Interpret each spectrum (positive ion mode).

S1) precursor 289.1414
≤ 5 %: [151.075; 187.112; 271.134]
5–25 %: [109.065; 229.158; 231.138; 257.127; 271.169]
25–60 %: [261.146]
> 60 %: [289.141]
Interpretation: Losses from the precursor: CO to 261.146. Fragments with one fitting formula: 151.075 C9H11O2+, 109.065 C7H9O+. RT 7.6 min.

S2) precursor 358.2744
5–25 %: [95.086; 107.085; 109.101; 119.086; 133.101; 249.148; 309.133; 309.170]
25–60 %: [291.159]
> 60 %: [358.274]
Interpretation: Fragments with one fitting formula: 133.101 C10H13+, 119.086 C9H11+, 109.101 C8H13+, 107.085 C8H11+, 95.086 C7H11+. RT 8.2 min.

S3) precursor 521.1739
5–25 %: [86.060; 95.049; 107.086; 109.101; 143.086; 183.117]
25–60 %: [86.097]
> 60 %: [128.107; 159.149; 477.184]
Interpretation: Losses from the precursor: CO2 to 477.184. Fragments with one fitting formula: 159.149 C8H19N2O+, 143.086 C11H11+, 128.107 C7H14NO+, 109.101 C8H13+, 107.086 C8H11+, 95.049 C6H7O+, 86.097 C5H12N+, 86.060 C4H8NO+. Often a marker: 86.097 (leucine or isoleucine immonium); isomers are possible. Ranked ion formulas (unconfirmed): C28H29N2O6S+ (97% of fragment height). RT 8.2 min.

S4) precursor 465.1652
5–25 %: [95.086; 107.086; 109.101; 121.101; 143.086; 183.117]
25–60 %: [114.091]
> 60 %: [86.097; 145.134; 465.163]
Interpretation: Fragments with one fitting formula: 145.134 C7H17N2O+, 143.086 C11H11+, 121.101 C9H13+, 114.091 C6H12NO+, 109.101 C8H13+, 107.086 C8H11+, 95.086 C7H11+, 86.097 C5H12N+. Often a marker: 86.097 (leucine or isoleucine immonium); isomers are possible. Ranked ion formulas (unconfirmed): C25H25N2O7+ (97% of fragment height); C17H29N4O9S+ (97% of fragment height). RT 8.2 min.

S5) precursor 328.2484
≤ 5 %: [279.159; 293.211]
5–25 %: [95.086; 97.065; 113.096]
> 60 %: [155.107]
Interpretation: Likely formula C18H30O4 ([M+NH4]+, ion C18H34NO4+). RT 8.4 min.
Peak assignments: m/z 155.107 C9H15O2+; m/z 113.096 C7H13O+; m/z 97.065 C6H9O+; m/z 95.086 C7H11+

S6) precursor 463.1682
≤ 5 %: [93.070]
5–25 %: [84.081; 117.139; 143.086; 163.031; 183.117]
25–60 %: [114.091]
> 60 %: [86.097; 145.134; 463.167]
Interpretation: Fragments with one fitting formula: 145.134 C7H17N2O+, 143.086 C11H11+, 117.139 C6H17N2+, 114.091 C6H12NO+, 86.097 C5H12N+, 84.081 C5H10N+. Often a marker: 86.097 (leucine or isoleucine immonium); isomers are possible. Ranked ion formulas (unconfirmed): C26H27N2O4S+ (93% of fragment height); C20H28N2NaO9+ (93% of fragment height). RT 8.4 min.

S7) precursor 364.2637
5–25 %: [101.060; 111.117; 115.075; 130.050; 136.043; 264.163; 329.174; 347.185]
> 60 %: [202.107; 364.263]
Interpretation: Fragments with one fitting formula: 130.050 C5H8NO3+, 115.075 C6H11O2+, 111.117 C8H15+, 101.060 C5H9O2+. RT 8.4 min.

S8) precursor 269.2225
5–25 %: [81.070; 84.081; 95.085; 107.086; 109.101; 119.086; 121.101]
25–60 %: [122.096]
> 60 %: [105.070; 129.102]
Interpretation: Best ion formula, uncertain: C15H29N2O2+. RT 8.8 min.
Peak assignments: m/z 129.102 C6H13N2O+; m/z 122.096 C8H12N+; m/z 121.101 C9H13+; m/z 119.086 C9H11+; m/z 109.101 C8H13+; m/z 107.086 C8H11+; m/z 105.070 C8H9+; m/z 95.085 C7H11+; m/z 84.081 C5H10N+; m/z 81.070 C6H9+

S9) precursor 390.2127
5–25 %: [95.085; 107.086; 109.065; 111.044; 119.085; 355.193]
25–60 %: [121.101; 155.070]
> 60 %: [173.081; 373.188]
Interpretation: Likely formula C18H28O8 ([M+NH4]+, ion C18H32NO8+). RT 8.8 min.
Peak assignments: m/z 173.081 C8H13O4+; m/z 155.070 C8H11O3+; m/z 121.101 C9H13+; m/z 119.085 C9H11+; m/z 111.044 C6H7O2+; m/z 109.065 C7H9O+; m/z 107.086 C8H11+; m/z 95.085 C7H11+

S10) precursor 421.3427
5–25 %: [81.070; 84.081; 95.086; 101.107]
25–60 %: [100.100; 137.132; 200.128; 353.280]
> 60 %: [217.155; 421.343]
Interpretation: Best ion formula, uncertain: C25H45N2O3+. RT 8.9 min.
Peak assignments: m/z 421.343 precursor; m/z 353.280 C20H37N2O3+ loss of C5H8; m/z 217.155 C10H21N2O3+; m/z 200.128 C10H18NO3+; m/z 137.132 C10H17+; m/z 101.107 C5H13N2+; m/z 95.086 C7H11+; m/z 84.081 C5H10N+; m/z 81.070 C6H9+

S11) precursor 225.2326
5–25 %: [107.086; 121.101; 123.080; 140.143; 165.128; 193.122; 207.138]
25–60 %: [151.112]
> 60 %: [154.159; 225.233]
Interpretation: Likely formula C14H28N2 ([M+H]+, ion C14H29N2+). RT 9.0 min.
Peak assignments: m/z 225.233 precursor; m/z 154.159 C10H20N+ loss of C4H9N; m/z 140.143 C9H18N+ loss of C5H11N; m/z 121.101 C9H13+; m/z 107.086 C8H11+

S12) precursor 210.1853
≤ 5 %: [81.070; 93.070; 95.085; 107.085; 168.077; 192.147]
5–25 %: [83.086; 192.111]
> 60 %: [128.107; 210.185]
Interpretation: Likely formula C13H23NO ([M+H]+, ion C13H24NO+). This scan alone may not settle the call. RT 9.8 min.
Peak assignments: m/z 210.185 precursor; m/z 128.107 C7H14NO+ loss of C6H10; m/z 95.085 C7H11+; m/z 83.086 C6H11+; m/z 81.070 C6H9+
Candidates for C13H23NO [M+H]+, with the chance of each: 5% N,N-dicyclohexylformamide, O=CN(C1CCCCC1)C1CCCCC1; 5% N-cyclohexylcyclohexanecarboxamide, O=C(NC1CCCCC1)C1CCCCC1; 90% none of these

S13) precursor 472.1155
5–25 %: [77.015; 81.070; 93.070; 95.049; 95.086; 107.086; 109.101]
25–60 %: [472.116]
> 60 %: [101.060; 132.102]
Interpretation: Fragments with one fitting formula: 132.102 C6H14NO2+, 109.101 C8H13+, 107.086 C8H11+, 101.060 C5H9O2+, 95.086 C7H11+, 95.049 C6H7O+, 93.070 C7H9+, 81.070 C6H9+. Ranked ion formulas (unconfirmed): C23H23NO8P+ (100% of fragment height). RT 10.0 min.

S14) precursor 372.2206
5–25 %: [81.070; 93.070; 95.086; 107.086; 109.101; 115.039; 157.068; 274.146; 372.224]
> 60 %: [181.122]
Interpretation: Ranked ion formulas (unconfirmed): C19H34NO4S+ (96% of fragment height). The first would be C19H33NO4S as [M+H]+. Assuming C19H34NO4S+: peaks explained: 274.146 C13H24NO3S+, 181.122 C11H17O2+, 157.068 C8H13OS+, 115.039 C5H7O3+, 109.101 C8H13+, 107.086 C8H11+, 95.086 C7H11+, 93.070 C7H9+, 81.070 C6H9+. RT 10.2 min.

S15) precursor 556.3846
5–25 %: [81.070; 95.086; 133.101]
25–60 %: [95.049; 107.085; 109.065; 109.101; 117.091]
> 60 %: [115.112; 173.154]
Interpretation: Best ion formula, uncertain: C30H54NO8+. RT 10.5 min.
Peak assignments: m/z 173.154 C10H21O2+; m/z 133.101 C10H13+; m/z 117.091 C6H13O2+; m/z 115.112 C7H15O+; m/z 109.101 C8H13+; m/z 109.065 C7H9O+; m/z 107.085 C8H11+; m/z 95.086 C7H11+; m/z 95.049 C6H7O+; m/z 81.070 C6H9+

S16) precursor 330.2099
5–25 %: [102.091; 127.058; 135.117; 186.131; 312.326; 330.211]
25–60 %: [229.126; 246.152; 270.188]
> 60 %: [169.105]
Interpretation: Likely formula C17H31NO3S ([M+H]+, ion C17H32NO3S+). Likely class: Carboxylic acids and derivatives. RT 10.5 min.
Peak assignments: m/z 330.211 precursor; m/z 270.188 C15H28NOS+ loss of C2H4O2; m/z 246.152 C12H24NO2S+ loss of C5H8O; m/z 229.126 C12H21O2S+; m/z 186.131 C10H20NS+; m/z 169.105 C10H17S+; m/z 135.117 C10H15+; m/z 127.058 C7H11S+; m/z 102.091 C5H12NO+

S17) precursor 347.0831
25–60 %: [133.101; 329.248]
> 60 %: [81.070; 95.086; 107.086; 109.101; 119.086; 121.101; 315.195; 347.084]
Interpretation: Fragments with one fitting formula: 133.101 C10H13+, 121.101 C9H13+, 119.086 C9H11+, 109.101 C8H13+, 107.086 C8H11+, 95.086 C7H11+, 81.070 C6H9+. Ranked ion formulas (unconfirmed): C22H16ClO2+ (85% of fragment height); C14H20ClN2O4S+ (89% of fragment height). RT 10.8 min.

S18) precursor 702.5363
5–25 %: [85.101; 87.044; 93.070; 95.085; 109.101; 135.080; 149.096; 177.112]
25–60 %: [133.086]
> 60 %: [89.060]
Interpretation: Best ion formula, uncertain: C35H76NO12+. RT 11.1 min.
Peak assignments: m/z 177.112 C8H17O4+; m/z 149.096 C10H13O+; m/z 135.080 C9H11O+; m/z 133.086 C6H13O3+; m/z 109.101 C8H13+; m/z 95.085 C7H11+; m/z 93.070 C7H9+; m/z 89.060 C4H9O2+; m/z 87.044 C4H7O2+; m/z 85.101 C6H13+
Candidates for C35H72O12 [M+NH4]+, with the chance of each: 15% CCCCCCCCCCCCCOCCOCCOCCOCCOCCOCCOCCOCCOCCOCCOCCO; 85% none of these

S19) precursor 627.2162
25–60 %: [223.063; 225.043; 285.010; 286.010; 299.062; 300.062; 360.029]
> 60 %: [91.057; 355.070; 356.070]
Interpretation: Reads as siloxane background ion. RT 11.2 min.

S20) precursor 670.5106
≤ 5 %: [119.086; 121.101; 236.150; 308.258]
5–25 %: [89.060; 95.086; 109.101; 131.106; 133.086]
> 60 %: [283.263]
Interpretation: Best ion formula, uncertain: C34H72NO11+. RT 11.4 min.
Peak assignments: m/z 308.258 C19H34NO2+; m/z 283.263 C18H35O2+; m/z 133.086 C6H13O3+; m/z 131.106 C7H15O2+; m/z 121.101 C9H13+; m/z 109.101 C8H13+; m/z 95.086 C7H11+; m/z 89.060 C4H9O2+

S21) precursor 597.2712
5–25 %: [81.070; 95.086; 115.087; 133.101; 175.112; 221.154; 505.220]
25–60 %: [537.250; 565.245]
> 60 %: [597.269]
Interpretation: Best ion formula, uncertain: C34H37N4O6+. Likely class: Tetrapyrroles and derivatives. RT 11.5 min.
Peak assignments: m/z 597.269 precursor; m/z 565.245 C33H33N4O5+ loss of CH4O; m/z 537.250 C32H33N4O4+ loss of C2H4O2; m/z 505.220 C28H31N3O6+•; m/z 221.154 C14H21O2+; m/z 175.112 C12H15O+; m/z 133.101 C10H13+; m/z 115.087 C5H11N2O+; m/z 95.086 C7H11+; m/z 81.070 C6H9+

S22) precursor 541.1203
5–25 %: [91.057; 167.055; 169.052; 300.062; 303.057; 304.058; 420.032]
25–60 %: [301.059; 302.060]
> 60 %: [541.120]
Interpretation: Unassigned. RT 12.1 min.

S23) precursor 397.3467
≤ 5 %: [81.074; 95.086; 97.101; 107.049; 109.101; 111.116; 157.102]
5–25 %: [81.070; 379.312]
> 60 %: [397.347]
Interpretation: Best ion formula, uncertain: C28H45O+. RT 12.6 min.
Peak assignments: m/z 397.347 precursor; m/z 157.102 C12H13+; m/z 111.116 C8H15+; m/z 109.101 C8H13+; m/z 107.049 C7H7O+; m/z 97.101 C7H13+; m/z 95.086 C7H11+; m/z 81.070 C6H9+
Candidates for C28H44O [M+H]+, with the chance of each: 17% CC(C)C(C)C=CC(C)C1CCC2C3CC(=O)C45CC4CCC5(C)C3CCC12C; 9% CC(C)C(C)C=CC(C)C1CCC2C3CC(=O)C4CC=CCC4(C)C3CCC12C; 5% CC(C)C(C)C=CC(C)C1CCC2C1(C)CCC1C3(C)CCC(O)CC34C=CC214; 69% none of these

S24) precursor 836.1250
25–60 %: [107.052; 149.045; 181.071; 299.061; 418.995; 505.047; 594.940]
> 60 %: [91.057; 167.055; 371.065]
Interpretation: Fragments with one fitting formula: 149.045 C5H9O5+. RT 12.7 min.

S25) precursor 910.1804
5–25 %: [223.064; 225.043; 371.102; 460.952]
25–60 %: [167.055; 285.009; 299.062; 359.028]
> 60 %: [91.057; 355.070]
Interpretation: Reads as siloxane background ion. RT 12.7 min.

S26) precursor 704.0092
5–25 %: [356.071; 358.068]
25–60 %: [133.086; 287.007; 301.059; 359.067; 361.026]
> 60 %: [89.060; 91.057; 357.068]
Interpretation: Fragments with one fitting formula: 133.086 C6H13O3+, 89.060 C4H9O2+. Often a marker: 133.086 (polyethylene glycol unit), 89.060 (polyethylene glycol unit); isomers are possible. RT 12.8 min.

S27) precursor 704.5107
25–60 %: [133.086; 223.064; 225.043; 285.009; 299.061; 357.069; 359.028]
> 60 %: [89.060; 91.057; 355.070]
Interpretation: Fragments with one fitting formula: 133.086 C6H13O3+, 89.060 C4H9O2+. Often a marker: 133.086 (polyethylene glycol unit), 89.060 (polyethylene glycol unit); isomers are possible. RT 12.9 min.

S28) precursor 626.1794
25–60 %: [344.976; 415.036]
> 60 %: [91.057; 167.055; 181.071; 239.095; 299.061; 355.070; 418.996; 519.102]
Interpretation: Reads as siloxane background ion. RT 12.9 min.

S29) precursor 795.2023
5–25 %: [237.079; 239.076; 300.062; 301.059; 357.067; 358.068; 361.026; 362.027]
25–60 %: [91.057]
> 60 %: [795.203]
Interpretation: Unknown. RT 12.9 min.

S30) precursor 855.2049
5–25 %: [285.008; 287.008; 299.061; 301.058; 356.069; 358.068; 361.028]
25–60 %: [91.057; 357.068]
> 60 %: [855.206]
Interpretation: No annotation. RT 12.9 min.

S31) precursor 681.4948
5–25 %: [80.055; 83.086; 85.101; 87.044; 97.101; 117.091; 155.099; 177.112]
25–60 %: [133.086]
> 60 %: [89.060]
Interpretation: Ranked ion formulas (unconfirmed): C39H69O9+ (73% of fragment height). The first would be C39H68O9 as [M+H]+. Assuming C39H69O9+: assigned ions: 117.091 C6H13O2+, 97.101 C7H13+, 87.044 C4H7O2+, 85.101 C6H13+, 83.086 C6H11+. RT 13.0 min.

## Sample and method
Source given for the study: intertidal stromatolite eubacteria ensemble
Mass spectrometer: Q Exactive
Sample: setting: marine water; method: C18 reverse phase, positive ESI, Q Exactive; material: pool water (dissolved organic matter); site: S9
Dataset: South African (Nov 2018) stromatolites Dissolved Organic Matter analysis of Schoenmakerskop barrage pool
